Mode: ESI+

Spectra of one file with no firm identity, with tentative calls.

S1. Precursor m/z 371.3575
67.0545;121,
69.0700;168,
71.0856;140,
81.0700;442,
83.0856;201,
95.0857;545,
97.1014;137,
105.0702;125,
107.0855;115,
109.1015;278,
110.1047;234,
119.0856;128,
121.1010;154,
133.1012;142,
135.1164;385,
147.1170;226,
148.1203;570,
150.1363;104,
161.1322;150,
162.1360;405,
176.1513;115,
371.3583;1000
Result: Low-mass fragments fit 161.1322 C12H17+, 147.1170 C11H15+, 135.1164 C10H15+, 133.1012 C10H13+, 121.1010 C9H13+, 119.0856 C9H11+, 109.1015 C8H13+, 107.0855 C8H11+, 105.0702 C8H9+, 97.1014 C7H13+, 95.0857 C7H11+, 83.0856 C6H11+, 81.0700 C6H9+, 71.0856 C5H11+, 69.0700 C5H9+, 67.0545 C5H7+.

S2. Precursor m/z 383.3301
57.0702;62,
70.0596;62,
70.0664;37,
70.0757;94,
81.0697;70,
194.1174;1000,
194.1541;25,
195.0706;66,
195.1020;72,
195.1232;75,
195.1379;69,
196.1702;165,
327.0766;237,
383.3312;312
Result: Best ion formula, uncertain: C27H43O+. The call may need more than this one scan. Some main peaks are unassigned, so the spectrum may be mixed.

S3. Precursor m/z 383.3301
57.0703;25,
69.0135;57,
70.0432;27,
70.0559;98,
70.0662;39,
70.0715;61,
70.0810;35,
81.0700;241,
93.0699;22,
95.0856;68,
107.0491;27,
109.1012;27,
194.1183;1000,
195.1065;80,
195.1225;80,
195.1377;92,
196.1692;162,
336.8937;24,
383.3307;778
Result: Best ion formula, uncertain: C27H43O+. The call may need more than this one scan. Some main peaks are unassigned, so the spectrum may be mixed.

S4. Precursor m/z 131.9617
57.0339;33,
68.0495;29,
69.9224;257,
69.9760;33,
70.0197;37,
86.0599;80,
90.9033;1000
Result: Reads as inorganic or metal-containing ion. (p = 0.65)

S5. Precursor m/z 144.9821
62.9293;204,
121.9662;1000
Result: Reads as inorganic or metal-containing ion. (p = 0.80)

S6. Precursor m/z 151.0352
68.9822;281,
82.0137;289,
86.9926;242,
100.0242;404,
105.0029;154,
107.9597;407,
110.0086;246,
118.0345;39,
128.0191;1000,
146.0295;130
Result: Likely magnesium adduct ion: MgC5H7N2O2+. (p = 0.79)

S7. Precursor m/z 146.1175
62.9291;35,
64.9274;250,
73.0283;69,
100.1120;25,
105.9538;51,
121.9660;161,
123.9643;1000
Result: Best ion formula, uncertain: C7H16NO2+. Some main peaks are unassigned, so the spectrum may be mixed.

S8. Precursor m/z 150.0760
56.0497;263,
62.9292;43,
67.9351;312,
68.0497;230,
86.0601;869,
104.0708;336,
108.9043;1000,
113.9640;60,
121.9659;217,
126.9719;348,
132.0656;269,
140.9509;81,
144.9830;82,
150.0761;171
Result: C5H12NO4+; most likely C5H11NO4 as [M+H]+. No structure assigned. Class: Carboxylic acids and derivatives. (p = 0.96).
Chance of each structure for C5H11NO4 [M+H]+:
  2-[[(2R)-1,1-dihydroxypropan-2-yl]amino]acetic acid, CC(NCC(=O)O)C(O)O (8%)
  NC(CC(O)CO)C(=O)O (5%)
  none of these (87%)
Assigned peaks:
  150.0761 precursor
  132.0656 C5H10NO3+ (H2O lost)
  104.0708 C4H10NO2+ (CH2O2 lost)
  86.0601 C4H8NO+ (CH2O2 + H2O lost)
  68.0497 C4H6N+ (CH6O4 lost)
  56.0497 C3H6N+ (C2H6O4 lost)

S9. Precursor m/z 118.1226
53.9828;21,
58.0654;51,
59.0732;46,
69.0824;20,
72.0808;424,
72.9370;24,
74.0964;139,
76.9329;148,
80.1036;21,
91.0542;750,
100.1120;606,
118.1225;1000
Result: Composition C6H16NO+; not identified further. Class: Organonitrogen compounds. (p = 1.00).
Assigned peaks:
  118.1225 precursor
  100.1120 C6H14N+ (H2O lost)
  74.0964 C4H12N+ (C2H4O lost)
  72.0808 C4H10N+ (C2H6O lost)
  58.0654 C3H8N+ (C3H8O lost)

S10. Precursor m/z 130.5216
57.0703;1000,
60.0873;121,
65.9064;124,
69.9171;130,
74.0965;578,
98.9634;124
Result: No confident match or formula.

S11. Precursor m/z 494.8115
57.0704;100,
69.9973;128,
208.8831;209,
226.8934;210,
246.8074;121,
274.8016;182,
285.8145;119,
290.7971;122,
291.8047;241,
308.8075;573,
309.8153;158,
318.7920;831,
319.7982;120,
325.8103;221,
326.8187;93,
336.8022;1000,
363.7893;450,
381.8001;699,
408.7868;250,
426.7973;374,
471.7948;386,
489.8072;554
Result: Reads as inorganic or metal-containing ion. (p = 0.80)

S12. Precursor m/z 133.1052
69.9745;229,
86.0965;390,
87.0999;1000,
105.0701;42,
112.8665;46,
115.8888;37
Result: Precursor loses CH2O2 to 87.0999.

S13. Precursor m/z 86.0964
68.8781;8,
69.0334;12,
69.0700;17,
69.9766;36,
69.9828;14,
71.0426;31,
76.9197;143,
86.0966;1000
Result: Composition C5H12N+; not identified further.

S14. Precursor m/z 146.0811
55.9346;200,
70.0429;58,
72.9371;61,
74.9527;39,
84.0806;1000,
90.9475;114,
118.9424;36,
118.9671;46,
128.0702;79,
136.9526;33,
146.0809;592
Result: Best ion formula, uncertain: C6H12NO3+. (p = 0.88).
Assigned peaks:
  146.0809 precursor
  128.0702 C6H10NO2+ (H2O lost)
  84.0806 C5H10N+ (CH2O3 lost)

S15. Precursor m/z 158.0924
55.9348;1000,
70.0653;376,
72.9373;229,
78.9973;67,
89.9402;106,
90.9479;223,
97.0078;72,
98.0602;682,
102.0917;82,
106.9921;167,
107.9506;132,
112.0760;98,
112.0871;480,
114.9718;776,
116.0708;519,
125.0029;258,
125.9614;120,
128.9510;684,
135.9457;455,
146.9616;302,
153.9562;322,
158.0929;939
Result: Best ion formula, uncertain: C6H12N3O2+. Some main peaks are unassigned, so the spectrum may be mixed.

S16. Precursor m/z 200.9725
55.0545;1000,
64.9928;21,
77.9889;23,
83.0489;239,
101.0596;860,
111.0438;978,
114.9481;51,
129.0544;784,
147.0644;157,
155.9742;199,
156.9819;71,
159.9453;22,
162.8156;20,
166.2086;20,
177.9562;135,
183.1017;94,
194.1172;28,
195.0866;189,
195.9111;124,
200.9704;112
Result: No annotation.

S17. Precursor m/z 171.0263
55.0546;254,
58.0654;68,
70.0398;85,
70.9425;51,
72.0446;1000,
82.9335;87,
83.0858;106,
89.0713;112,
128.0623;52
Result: No confident match or formula.

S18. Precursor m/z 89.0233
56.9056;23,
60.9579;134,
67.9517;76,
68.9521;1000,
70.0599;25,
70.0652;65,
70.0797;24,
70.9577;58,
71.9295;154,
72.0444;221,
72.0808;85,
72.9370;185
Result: Best ion formula, uncertain: C3H5O3+. Some main peaks are unassigned, so the spectrum may be mixed.

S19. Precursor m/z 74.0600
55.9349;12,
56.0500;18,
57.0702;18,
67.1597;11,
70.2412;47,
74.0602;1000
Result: C3H8NO+; most likely C3H7NO as [M+H]+. No structure assigned.

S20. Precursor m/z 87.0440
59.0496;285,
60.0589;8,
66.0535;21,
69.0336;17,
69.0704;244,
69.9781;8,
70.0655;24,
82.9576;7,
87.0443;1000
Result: Tentatively CC(=O)C(C)=O (C4H6O2, [M+H]+). (p = 0.52).
Chance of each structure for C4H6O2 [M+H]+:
  CC(=O)C(C)=O (52%)
  gamma-Butyrolactone, O=C1CCCO1 (7%)
  3,3-dimethyloxiran-2-one, CC1(C)OC1=O (6%)
  Methacrylic acid, C=C(C)C(=O)O (5%)
  Vinyl acetate, C=COC(C)=O (5%)
  none of these (25%)
Assigned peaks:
  87.0443 precursor
  69.0336 C4H5O+ (H2O lost)
  59.0496 C3H7O+ (CO lost)

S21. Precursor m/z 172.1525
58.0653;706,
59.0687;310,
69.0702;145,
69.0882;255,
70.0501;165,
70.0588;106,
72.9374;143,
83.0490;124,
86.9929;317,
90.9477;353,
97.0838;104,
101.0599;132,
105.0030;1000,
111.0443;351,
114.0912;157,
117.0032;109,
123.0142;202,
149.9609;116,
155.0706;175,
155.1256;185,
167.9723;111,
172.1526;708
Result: Precursor loses NH3 to 155.1256.

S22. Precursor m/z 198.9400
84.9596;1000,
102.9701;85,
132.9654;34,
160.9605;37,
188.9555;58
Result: Reads as inorganic or metal-containing ion. (p = 0.80)
